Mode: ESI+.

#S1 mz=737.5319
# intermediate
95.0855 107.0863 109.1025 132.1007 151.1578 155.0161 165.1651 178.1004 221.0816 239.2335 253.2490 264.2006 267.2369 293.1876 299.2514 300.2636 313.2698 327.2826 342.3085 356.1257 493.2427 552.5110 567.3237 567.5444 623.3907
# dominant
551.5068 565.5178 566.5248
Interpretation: C39H78O10P+; most likely C39H77O10P as [M+H]+. No structure assigned. (p = 0.75). Eluted at 9.2 min.
Peak assignments: 95.0855: C7H11+; 107.0863: C8H11+; 109.1025: C8H13+; 165.1651: C12H21+; 221.0816: C12H13O4+; 293.1876: C14H30O4P+; 551.5068: C35H67O4+ (loss of C4H11O6P); 565.5178: C36H69O4+ (loss of C3H9O6P); 623.3907: C31H60O10P+ (loss of C8H18)

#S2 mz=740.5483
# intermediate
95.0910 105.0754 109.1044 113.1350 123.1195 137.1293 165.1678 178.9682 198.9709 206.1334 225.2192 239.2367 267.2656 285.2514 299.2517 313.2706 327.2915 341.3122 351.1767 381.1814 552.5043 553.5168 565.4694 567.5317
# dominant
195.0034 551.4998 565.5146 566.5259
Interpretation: Ion formula probably C38H79NO10P+. Eluted at 9.5 min.
Peak assignments: 239.2367: C16H31O+; 327.2915: C20H39O3+; 381.1814: C20H30O5P+

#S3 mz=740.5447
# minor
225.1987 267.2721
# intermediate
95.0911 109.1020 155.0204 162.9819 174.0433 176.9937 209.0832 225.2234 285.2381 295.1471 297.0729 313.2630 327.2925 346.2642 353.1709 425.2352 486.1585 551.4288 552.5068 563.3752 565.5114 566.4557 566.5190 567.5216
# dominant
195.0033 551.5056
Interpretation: Ion formula probably C38H79NO10P+. (p = 0.75). Eluted at 10.0 min.
Peak assignments: 109.1020: C8H13+; 155.0204: C3H7O7+; 176.9937: C5H6O5P+; 209.0832: C11H13O4+; 225.2234: C15H29O+; 353.1709: C15H30O7P+; 551.5056: C35H67O4+ (loss of C3H12NO6P); 566.4557: C30H65NO6P+ (loss of C8H14O4); 566.5190: C35H68NO4+ (loss of C3H11O6P)

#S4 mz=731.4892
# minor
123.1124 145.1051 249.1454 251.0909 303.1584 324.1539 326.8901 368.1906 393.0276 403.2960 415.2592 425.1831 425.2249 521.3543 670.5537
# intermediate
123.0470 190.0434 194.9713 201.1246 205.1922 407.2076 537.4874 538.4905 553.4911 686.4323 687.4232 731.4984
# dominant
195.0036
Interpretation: Ion formula probably C37H73NaO10P+. Eluted at 10.6 min.
Peak assignments: 195.0036: C3H9NaO6P+; 249.1454: C13H22NaO3+; 407.2076: C15H36O10P+; 425.2249: C17H39NaO8P+; 687.4232: C34H65NaO10P+ (loss of C3H8)

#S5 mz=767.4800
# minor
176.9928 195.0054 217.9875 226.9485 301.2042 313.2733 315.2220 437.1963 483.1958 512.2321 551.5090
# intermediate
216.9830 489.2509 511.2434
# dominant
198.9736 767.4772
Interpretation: Ion formula probably C40H73NaO10P+. This scan alone may not settle the call. Eluted at 12.0 min.

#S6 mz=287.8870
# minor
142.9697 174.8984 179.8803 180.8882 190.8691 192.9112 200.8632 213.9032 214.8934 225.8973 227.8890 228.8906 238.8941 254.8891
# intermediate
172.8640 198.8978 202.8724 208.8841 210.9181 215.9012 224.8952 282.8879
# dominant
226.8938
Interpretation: Likely inorganic or metal-containing ion. (p = 0.80). Eluted at 12.7 min.

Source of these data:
Instrument: maXis
Run type: blank
Project: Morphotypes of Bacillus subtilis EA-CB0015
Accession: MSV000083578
